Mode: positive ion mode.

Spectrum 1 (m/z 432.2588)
**top (> 60 %)** 88.1120 [C5H14N+]
**high (25–60 %)** 99.0442 [C5H7O2+]
**mid (5–25 %)** 102.1276 [C6H16N+] 114.0174 [C4H4NO3+] 123.9018 169.1772
-> Ion formula probably C21H38NO8+. This scan alone may not settle the call. Estimated probability 0.76. The spectrum may be mixed. RT = 27.4 min Collision energy 30.

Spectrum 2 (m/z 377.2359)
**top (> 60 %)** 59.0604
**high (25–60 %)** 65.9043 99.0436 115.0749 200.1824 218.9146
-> Ion formula probably C18H34NO7+. The selected precursor is its M+1 isotope peak. The spectrum may be mixed. RT = 27.4 min Collision energy 30.

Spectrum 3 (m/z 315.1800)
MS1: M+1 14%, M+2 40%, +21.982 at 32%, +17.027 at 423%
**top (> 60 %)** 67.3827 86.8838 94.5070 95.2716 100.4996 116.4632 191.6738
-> Ion formula probably C16H27O6+. This scan alone may not settle the call. Some main peaks are unassigned, so the spectrum may be mixed. RT = 27.3 min Collision energy 30.

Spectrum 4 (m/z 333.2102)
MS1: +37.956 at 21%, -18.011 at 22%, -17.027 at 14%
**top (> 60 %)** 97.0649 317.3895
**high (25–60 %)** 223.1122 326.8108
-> Ion formula probably C16H30NO6+. The selected precursor is its M+1 isotope peak. RT = 27.4 min Collision energy 30.

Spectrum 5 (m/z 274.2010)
**top (> 60 %)** 113.0592 [C6H9O2+] 193.1226 [C12H17O2+] 239.1287
**high (25–60 %)** 101.0599 [C5H9O2+] 111.0439 [C6H7O2+] 162.8436 203.1077 211.1322 [C12H19O3+] 219.9258 221.1162 257.1384
-> Ion formula probably C14H28NO4+. Estimated probability 0.81. The spectrum may be mixed. RT = 27.4 min Collision energy 30.

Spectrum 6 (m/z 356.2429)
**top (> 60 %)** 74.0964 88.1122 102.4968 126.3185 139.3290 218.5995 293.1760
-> Ion formula probably C19H34NO5+. Some main peaks are unassigned, so the spectrum may be mixed. The spectrum may be mixed. RT = 27.4 min Collision energy 30.

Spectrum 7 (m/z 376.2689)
**top (> 60 %)** 59.0603 74.0965 [C4H12N+] 88.1120 [C5H14N+] 97.0647 [C6H9O+] 99.0438 [C5H7O2+] 101.0596 [C5H9O2+] 113.0601 [C6H9O2+]
**high (25–60 %)** 159.9354
-> Ion formula probably C19H38NO6+. This scan alone may not settle the call. Estimated probability 0.77. The spectrum may be mixed. RT = 27.4 min Collision energy 30.

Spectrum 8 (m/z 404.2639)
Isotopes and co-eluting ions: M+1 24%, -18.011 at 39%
**top (> 60 %)** 88.1118 [C5H14N+]
**high (25–60 %)** 59.0602 97.0645 [C6H9O+] 99.0436 [C5H7O2+]
**mid (5–25 %)** 60.0806 [C3H10N+] 74.0963 [C4H12N+] 95.0853 [C7H11+] 99.0799 [C6H11O+] 101.0594 [C5H9O2+] 102.1273 [C6H16N+] 107.0855 [C8H11+] 109.0649 [C7H9O+] 109.1010 [C8H13+] 111.0441 [C6H7O2+] 111.0804 [C7H11O+] 113.0594 [C6H9O2+] 115.0753 [C6H11O2+] 121.1009 [C9H13+] 123.0802 [C8H11O+] 125.0600 [C7H9O2+] 127.0754 [C7H11O2+] 137.0957 [C9H13O+] 139.0755 [C8H11O2+] 139.1118 [C9H15O+] 141.0914 [C8H13O2+] 157.0855 [C8H13O3+] 165.0909 [C10H13O2+] 169.0854 [C9H13O3+]
-> Ion formula probably C20H38NO7+. This scan alone may not settle the call. Estimated probability 0.86. RT = 27.4 min Collision energy 30.

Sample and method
Species: Caenorhabditis elegans
MS platform: Thermo Orbitrap ID-X Tribrid
Method: positive mode lipidomics, C18
Genotype: wild type
Time: day 1 adult
Medium: NGM plates with OP50, 51 mM NaCl
Material: whole worms (day 1 adults)
Sample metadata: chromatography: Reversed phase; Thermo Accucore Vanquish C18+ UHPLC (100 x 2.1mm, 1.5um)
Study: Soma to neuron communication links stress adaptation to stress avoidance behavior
